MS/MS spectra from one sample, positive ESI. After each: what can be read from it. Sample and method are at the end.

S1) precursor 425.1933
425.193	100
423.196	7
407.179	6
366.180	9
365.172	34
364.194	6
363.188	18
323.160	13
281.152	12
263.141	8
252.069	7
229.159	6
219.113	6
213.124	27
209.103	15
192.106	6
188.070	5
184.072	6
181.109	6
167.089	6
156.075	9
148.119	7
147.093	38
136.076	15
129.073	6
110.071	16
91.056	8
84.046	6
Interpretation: Ion formula probably C20H29N2O8+. The call may need more than this one scan. Retention time: 2.9 min.
Peaks:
84.046 = C4H6NO+
136.076 = C8H10NO+
147.093 = C9H11N2+
181.109 = C7H17O5+
209.103 = C8H17O6+
213.124 = C10H17N2O3+
219.113 = C12H15N2O2+
229.159 = C16H21O+
263.141 = C14H19N2O3+
281.152 = C14H21N2O4+
323.160 = C16H23N2O5+
365.172 = C18H25N2O6+ (loss of C2H4O2)
366.180 = C18H26N2O6+•
425.193 = C20H29N2O8+ precursor

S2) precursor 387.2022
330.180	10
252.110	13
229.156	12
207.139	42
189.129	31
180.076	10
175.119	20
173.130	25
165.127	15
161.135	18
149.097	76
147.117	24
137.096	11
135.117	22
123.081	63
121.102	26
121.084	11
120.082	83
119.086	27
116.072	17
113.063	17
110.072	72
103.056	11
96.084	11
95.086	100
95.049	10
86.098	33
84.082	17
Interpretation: Losses from the precursor: C6H12O6 to 207.139. Low-mass fragments fit 149.097 C10H13O+, 147.117 C11H15+, 135.117 C10H15+, 123.081 C8H11O+, 121.102 C9H13+, 120.082 C8H10N+, 119.086 C9H11+, 95.086 C7H11+, 84.082 C5H10N+. Possible markers: 120.082 (phenylalanine immonium), 84.082 (lysine or pipecolate immonium). Retention time: 2.9 min.

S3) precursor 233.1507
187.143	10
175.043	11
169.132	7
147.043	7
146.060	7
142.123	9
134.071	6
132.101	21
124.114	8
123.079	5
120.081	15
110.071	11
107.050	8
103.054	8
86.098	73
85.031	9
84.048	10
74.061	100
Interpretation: Ion formula C10H21N2O4+; adduct and structure open. This scan alone may not settle the call. Retention time: 0.6 min.

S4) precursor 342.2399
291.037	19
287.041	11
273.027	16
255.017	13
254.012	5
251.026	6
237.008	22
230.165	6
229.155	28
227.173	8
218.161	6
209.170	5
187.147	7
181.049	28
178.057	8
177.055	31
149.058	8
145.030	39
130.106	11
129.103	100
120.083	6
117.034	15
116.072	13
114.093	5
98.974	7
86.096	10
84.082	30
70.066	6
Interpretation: Ion formula probably C17H32N3O4+. Class: Carboxylic acids and derivatives. Retention time: 3.0 min.
Peaks:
70.066 = C4H8N+
116.072 = C5H10NO2+
117.034 = C8H5O+
129.103 = C6H13N2O+
145.030 = C9H5O2+
229.155 = C11H21N2O3+

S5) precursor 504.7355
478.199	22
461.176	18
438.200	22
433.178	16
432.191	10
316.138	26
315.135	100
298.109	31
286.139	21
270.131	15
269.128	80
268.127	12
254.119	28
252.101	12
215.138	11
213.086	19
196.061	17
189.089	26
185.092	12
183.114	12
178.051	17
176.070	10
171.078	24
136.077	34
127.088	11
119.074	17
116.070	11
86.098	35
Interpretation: Low-mass fragments fit 136.077 C8H10NO+, 127.088 C6H11N2O+, 86.098 C5H12N+. Possible markers: 136.077 (tyrosine immonium), 86.098 (leucine or isoleucine immonium). Retention time: 2.7 min.

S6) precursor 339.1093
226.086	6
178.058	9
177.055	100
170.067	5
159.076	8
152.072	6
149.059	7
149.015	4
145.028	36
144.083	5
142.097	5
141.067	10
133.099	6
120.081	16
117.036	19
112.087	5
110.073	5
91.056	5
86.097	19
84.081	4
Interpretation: Low-mass fragments fit 120.081 C8H10N+, 86.097 C5H12N+. Possible markers: 120.081 (phenylalanine immonium), 86.097 (leucine or isoleucine immonium). Retention time: 2.5 min.

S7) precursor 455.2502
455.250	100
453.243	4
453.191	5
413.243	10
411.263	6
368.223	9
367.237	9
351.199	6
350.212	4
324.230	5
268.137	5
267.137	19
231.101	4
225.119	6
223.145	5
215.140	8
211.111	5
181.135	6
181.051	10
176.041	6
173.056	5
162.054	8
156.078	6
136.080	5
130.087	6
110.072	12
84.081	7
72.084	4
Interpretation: Losses from the precursor: CO2 to 411.263. Low-mass fragments fit 173.056 C6H9N2O4+, 130.087 C6H12NO2+, 110.072 C5H8N3+, 84.081 C5H10N+. Possible markers: 110.072 (histidine immonium), 84.081 (lysine or pipecolate immonium). Retention time: 2.5 min.

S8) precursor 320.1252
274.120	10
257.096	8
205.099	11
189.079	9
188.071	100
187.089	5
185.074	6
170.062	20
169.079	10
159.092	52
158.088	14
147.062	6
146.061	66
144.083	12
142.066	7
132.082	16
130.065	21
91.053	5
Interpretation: [M+H]+ of C15H17N3O5; a weak lead is aspartyltryptophan, NC(CC(=O)O)C(=O)NC(Cc1c[nH]c2ccccc12)C(=O)O or something close to it. Class: Carboxylic acids and derivatives. Retention time: 1.9 min.
Possible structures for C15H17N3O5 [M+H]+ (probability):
aspartyltryptophan, NC(CC(=O)O)C(=O)NC(Cc1c[nH]c2ccccc12)C(=O)O (61%)
NC(CC(=O)NC(Cc1c[nH]c2ccccc12)C(=O)O)C(=O)O (4%)
not listed (35%)
Peaks:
130.065 = C9H8N+
132.082 = C9H10N+
142.066 = C10H8N+
146.061 = C9H8NO+
159.092 = C10H11N2+
170.062 = C11H8NO+
188.071 = C11H10NO2+
205.099 = C11H13N2O2+
274.120 = C14H16N3O3+ (loss of CH2O2)

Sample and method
Organism or sample type: Mus musculus
Acquired on: maXis
This injection: material: feces; sex: male; health: healthy; extract: 50% methanol; treatment: Salmonella infection; method: C18 reverse phase, positive ESI, Bruker maXis Impact; time: day 0
Dataset: SEED - Mouse Fecal Samples
Keywords: mouse, fecal, CMI, SEED
Repository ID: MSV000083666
